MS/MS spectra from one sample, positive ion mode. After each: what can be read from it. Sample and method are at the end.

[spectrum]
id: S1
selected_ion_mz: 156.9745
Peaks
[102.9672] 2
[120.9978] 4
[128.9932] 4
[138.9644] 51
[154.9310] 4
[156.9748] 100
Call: Likely inorganic or metal-containing ion. This scan alone may not settle the call. (p = 0.74). Observed at 0.7 min.

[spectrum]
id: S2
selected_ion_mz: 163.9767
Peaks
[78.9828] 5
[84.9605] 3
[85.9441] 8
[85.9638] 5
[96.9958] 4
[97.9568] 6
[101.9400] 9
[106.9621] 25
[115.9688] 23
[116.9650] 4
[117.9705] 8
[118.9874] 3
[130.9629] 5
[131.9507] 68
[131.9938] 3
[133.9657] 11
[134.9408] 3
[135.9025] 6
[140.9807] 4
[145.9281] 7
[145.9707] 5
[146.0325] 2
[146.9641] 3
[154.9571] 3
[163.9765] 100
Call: Likely inorganic or metal-containing ion. (p = 0.80). Observed at 0.8 min.

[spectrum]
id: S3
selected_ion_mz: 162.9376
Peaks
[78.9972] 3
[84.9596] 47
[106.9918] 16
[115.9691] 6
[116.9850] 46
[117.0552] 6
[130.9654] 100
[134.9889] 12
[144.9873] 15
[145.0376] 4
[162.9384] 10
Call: Likely inorganic or metal-containing ion. (p = 0.80). Observed at 0.8 min.

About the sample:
Mass spectrometer: 6545 Q-TOF LC/MS
Sample: run type: blank
Study: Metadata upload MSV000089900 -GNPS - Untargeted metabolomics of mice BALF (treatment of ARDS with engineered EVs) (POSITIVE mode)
